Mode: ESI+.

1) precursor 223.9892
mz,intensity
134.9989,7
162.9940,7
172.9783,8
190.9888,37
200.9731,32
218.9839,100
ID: Reads as metal adduct ion. It comes off at 0.2 min.

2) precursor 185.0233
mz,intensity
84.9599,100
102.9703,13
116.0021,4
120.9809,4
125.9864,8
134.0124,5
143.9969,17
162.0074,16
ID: Reads as calcium adduct ion (CaC5H9N2O3+). It comes off at 0.2 min.

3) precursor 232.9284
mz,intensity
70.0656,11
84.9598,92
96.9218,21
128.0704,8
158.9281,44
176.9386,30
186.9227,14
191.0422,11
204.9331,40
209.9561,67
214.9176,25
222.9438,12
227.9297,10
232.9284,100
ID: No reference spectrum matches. No confident formula. Losses from the precursor: H2O to 214.9176, CO to 204.9331, CH2O2 to 186.9227, C2H2O3 to 158.9281. It comes off at 0.2 min.

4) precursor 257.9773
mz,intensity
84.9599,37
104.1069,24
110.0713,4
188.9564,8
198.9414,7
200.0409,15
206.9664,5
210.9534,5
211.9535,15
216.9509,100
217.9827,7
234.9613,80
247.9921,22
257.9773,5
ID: Reads as inorganic or metal-containing ion. It comes off at 0.2 min.

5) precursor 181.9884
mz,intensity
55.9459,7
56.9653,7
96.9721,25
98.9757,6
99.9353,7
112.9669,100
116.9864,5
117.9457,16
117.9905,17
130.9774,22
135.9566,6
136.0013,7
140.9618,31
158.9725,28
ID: Reads as inorganic or metal-containing ion. It comes off at 0.2 min.

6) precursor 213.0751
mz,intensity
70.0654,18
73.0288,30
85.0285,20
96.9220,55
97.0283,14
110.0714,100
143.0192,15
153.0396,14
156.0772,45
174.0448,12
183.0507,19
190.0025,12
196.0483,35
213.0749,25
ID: [M+K]+ of C6H14N4O2, probably Arginine, NC(N)=NCCCC(N)C(=O)O. Another ion of the same compound would help confirm this. It comes off at 0.2 min.
Peak formulas, by exact mass: 70.0654: C4H8N+; 73.0288: C3H5O2+; 85.0285: C4H5O2+; 110.0714: C5H8N3+; 156.0772: C6H10N3O2+; 196.0483: C6H11KN3O2+; 213.0749: precursor

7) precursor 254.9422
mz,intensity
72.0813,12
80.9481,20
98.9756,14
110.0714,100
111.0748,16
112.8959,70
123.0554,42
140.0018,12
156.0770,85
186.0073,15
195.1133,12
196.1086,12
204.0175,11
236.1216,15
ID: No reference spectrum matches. No confident formula. It comes off at 0.2 min.

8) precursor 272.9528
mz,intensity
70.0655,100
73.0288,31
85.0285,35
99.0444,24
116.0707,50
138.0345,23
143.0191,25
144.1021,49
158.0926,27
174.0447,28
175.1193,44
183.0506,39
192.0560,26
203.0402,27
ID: Reads as inorganic or metal-containing ion. A better scan would help confirm this. It comes off at 0.2 min.

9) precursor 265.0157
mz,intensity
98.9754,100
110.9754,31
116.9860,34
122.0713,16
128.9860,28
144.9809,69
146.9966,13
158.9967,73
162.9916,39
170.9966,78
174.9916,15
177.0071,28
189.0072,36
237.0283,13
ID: Reads as calcium adduct ion (CaC12H10O3Na+). It comes off at 0.2 min.

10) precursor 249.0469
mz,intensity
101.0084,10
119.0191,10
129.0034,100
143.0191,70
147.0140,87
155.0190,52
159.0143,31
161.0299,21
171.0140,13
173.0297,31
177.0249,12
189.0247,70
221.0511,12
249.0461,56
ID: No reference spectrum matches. No confident formula. Losses from the precursor: CO to 221.0511, C2H4O2 to 189.0247. It comes off at 0.3 min.

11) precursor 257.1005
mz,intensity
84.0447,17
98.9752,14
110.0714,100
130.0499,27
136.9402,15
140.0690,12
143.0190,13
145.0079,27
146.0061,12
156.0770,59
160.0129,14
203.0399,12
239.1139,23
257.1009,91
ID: [M+Na]+ of C11H14N4O2, probably Cyclo(his-pro), O=C1C(Cc2cnc[nH]2)N=C(O)C2CCCN12. Another ion of the same compound would help confirm this. It comes off at 0.3 min.
Peak formulas, by exact mass: 84.0447: C4H6NO+; 110.0714: C5H8N3+ histidine immonium; 130.0499: C6H7N2Na+•; 140.0690: C5H11NNaO2+; 156.0770: C6H10N3O2+; 160.0129: C5H3N3NaO2+; 257.1009: precursor

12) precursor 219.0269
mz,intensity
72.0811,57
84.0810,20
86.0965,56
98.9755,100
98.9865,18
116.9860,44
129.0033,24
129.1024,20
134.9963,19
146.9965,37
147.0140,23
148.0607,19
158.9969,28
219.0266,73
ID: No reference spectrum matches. No confident formula. It comes off at 0.3 min.

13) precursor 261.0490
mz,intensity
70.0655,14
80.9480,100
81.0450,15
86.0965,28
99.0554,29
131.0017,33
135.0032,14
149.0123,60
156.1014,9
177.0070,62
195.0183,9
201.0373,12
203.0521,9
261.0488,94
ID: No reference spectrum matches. No confident formula. By mass alone: 99.0554 C4H7N2O+, 81.0450 C4H5N2+, 70.0655 C4H8N+. It comes off at 0.3 min.

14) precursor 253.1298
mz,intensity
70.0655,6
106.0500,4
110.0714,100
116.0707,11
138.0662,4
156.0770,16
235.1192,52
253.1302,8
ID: [M+H]+ of C11H16N4O3; a weak lead is Histidylproline, NC(Cc1c[nH]cn1)C(=O)N1CCCC1C(=O)O or something close to it. Class: Carboxylic acids and derivatives. It comes off at 0.3 min.
Possible structures for C11H16N4O3 [M+H]+ (probability): 54% Histidylproline, NC(Cc1c[nH]cn1)C(=O)N1CCCC1C(=O)O; 3% Pro-His, O=C(O)C(Cc1cnc[nH]1)NC(=O)C1CCCN1; 43% not listed
Peak formulas, by exact mass: 70.0655: C4H8N+; 106.0500: C3H8NO3+; 110.0714: C5H8N3+; 116.0707: C5H10NO2+; 156.0770: C6H10N3O2+; 235.1192: C11H15N4O2+; 253.1302: precursor

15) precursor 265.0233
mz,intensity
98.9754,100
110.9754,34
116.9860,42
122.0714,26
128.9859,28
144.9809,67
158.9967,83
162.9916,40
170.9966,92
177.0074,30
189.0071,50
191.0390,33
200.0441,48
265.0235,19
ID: Reads as calcium adduct ion (CaC7H13O8+). It comes off at 0.3 min.

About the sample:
Species: Homo sapiens
Acquired on: Q Exactive
Material: skin swab
Project: Pharm vs Control Skin study
